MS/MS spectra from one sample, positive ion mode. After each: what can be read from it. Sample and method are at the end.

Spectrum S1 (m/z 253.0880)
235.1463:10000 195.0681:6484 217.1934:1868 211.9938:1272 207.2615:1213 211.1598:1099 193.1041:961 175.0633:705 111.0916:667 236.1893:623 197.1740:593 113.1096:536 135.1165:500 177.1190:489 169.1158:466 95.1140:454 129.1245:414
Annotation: By mass alone: 135.1165 C10H15+. No confident formula. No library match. It comes off at 21 s.

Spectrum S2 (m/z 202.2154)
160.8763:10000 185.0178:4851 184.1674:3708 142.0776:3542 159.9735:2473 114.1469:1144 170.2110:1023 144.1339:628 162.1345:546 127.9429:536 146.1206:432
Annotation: Ion formula probably C12H28NO+. Much of the strong signal is not assigned to this ion. It comes off at 26 s.

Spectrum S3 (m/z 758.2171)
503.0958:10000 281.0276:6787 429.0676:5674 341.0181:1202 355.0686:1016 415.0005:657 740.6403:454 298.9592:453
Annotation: Likely siloxane background ion. This scan alone may not settle the call. It comes off at 42 s.

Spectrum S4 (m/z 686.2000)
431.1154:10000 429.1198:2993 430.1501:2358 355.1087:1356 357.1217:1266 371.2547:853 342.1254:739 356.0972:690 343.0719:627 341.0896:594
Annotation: Ranked ion formulas (unconfirmed): C31H37NNaO15+ (71% of fragment height); C24H42NNaO18P+ (77% of fragment height). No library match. It comes off at 43 s.

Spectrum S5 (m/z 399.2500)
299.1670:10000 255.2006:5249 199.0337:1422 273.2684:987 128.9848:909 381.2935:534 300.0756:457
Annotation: Ion formula probably C18H40O7P+. This scan alone may not settle the call. Much of the strong signal is not assigned to this ion. It comes off at 45 s.

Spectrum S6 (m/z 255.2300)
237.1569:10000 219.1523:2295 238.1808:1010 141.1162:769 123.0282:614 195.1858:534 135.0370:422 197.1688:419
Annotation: Ion formula probably C16H31O2+. Much of the strong signal is not assigned to this ion. It comes off at 59 s.

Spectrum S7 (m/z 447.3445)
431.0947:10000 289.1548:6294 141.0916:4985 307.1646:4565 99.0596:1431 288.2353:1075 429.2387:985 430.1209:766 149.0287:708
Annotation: Ion formula probably C28H47O4+. Much of the strong signal is not assigned to this ion. It comes off at 77 s.

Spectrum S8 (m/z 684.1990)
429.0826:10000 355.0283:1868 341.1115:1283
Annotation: Likely siloxane background ion. This scan alone may not settle the call. It comes off at 89 s.

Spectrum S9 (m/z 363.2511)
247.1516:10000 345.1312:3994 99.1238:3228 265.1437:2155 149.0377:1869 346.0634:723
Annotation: Ion formula probably C22H35O4+. Much of the strong signal is not assigned to this ion. It comes off at 95 s.

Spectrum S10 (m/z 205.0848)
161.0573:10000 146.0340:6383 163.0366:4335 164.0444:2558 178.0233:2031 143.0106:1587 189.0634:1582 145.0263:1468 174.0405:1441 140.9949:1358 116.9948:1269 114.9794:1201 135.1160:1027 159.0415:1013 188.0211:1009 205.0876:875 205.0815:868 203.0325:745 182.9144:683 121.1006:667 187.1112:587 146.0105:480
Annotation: Ion formula probably C12H13O3+. This spectrum alone may not be enough to confirm it. It comes off at 101 s.

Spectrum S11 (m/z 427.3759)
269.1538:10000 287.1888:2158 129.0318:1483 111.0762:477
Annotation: The ion is C26H51O4+. This scan alone may not settle the call. Much of the strong signal is not assigned to this ion. It comes off at 156 s.

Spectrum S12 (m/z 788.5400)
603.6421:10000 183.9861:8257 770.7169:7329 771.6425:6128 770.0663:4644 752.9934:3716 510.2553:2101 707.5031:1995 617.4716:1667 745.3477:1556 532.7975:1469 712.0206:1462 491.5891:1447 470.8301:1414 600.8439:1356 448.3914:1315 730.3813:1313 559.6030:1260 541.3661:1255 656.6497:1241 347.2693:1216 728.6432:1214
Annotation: Ion formula probably C42H79NO10P+. Much of the strong signal is not assigned to this ion. It comes off at 195 s.

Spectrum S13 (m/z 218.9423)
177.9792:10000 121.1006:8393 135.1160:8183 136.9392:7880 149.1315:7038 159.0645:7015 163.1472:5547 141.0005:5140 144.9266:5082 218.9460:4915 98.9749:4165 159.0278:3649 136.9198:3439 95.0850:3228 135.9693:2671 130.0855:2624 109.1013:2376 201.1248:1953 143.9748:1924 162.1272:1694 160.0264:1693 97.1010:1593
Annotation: No confident formula. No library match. It comes off at 212 s.

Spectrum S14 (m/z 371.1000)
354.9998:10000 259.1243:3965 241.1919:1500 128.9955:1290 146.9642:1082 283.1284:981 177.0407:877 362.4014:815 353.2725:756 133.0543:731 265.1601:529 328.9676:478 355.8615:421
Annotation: Likely siloxane background ion. This scan alone may not settle the call. It comes off at 222 s.

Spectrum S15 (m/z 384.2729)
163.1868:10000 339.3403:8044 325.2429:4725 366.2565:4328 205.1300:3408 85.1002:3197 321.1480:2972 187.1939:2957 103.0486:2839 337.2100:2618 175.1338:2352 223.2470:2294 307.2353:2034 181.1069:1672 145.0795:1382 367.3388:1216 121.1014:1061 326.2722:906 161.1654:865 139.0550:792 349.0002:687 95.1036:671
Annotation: By mass alone: 121.1014 C9H13+, 85.1002 C6H13+. No confident formula. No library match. It comes off at 330 s.

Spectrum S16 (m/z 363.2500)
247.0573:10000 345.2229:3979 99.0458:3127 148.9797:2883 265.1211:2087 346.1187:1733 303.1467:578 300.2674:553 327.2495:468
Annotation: Ion formula probably C22H35O4+. This scan alone may not settle the call. Much of the strong signal is not assigned to this ion. It comes off at 366 s.

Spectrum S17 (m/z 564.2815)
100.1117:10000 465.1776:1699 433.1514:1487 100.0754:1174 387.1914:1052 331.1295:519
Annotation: By mass alone: 100.1117 C6H14N+, 100.0754 C5H10NO+. No confident formula. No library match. It comes off at 478 s.

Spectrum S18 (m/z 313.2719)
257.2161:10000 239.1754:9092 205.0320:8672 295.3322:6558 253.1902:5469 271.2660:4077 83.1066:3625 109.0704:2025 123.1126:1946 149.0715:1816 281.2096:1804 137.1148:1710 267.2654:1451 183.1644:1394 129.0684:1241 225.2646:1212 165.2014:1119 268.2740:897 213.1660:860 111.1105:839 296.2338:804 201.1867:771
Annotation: The ion is C19H37O3+. This scan alone may not settle the call. Much of the strong signal is not assigned to this ion. It comes off at 510 s.

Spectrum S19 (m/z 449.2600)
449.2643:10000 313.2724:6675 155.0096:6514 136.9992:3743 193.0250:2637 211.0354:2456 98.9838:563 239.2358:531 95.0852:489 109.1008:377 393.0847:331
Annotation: By mass alone: 109.1008 C8H13+, 95.0852 C7H11+. Ranked ion formulas (unconfirmed): C20H43NaO7P+ (92% of fragment height). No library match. It comes off at 559 s.

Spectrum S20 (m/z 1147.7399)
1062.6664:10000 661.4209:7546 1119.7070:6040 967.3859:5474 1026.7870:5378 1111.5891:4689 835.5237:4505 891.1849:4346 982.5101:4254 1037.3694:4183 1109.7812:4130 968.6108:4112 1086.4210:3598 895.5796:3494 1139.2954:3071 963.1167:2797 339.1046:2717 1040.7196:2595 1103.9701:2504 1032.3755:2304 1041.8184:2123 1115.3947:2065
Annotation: Losses from the precursor: C2H4 to 1119.7070. No confident formula. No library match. It comes off at 592 s.

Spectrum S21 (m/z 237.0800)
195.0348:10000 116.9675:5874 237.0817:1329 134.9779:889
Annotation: Probably not a sample metabolite as such: calcium adduct ion, CaC8H21O3S+. It comes off at 618 s.

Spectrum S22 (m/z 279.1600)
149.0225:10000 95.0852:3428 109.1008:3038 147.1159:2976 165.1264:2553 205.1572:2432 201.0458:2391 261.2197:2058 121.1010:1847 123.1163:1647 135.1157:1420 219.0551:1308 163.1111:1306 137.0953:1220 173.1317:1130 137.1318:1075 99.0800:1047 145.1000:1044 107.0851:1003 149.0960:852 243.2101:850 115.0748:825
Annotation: Ranked ion formulas (unconfirmed): C13H27O4S+ (80% of fragment height). If right, neutral C13H26O4S, [M+H]+. If C13H27O4S+: assigned ions: 173.1317 C13H17+, 165.1264 C11H17O+, 163.1111 C11H15O+, 149.0960 C10H13O+, 147.1159 C11H15+, 145.1000 C11H13+, 137.1318 C10H17+, 137.0953 C9H13O+, 135.1157 C10H15+, 123.1163 C9H15+, 121.1010 C9H13+, 115.0748 C6H11O2+, 109.1008 C8H13+, 107.0851 C8H11+, 99.0800 C6H11O+, 95.0852 C7H11+. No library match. It comes off at 634 s.

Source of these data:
Sample origin: Mus musculus
MS platform: LTQ Orbitrap Velos
Sample: time: 4 days; method: lipidomics LC-MS/MS positive mode, LTQ Orbitrap Velos; material: lung
Dataset: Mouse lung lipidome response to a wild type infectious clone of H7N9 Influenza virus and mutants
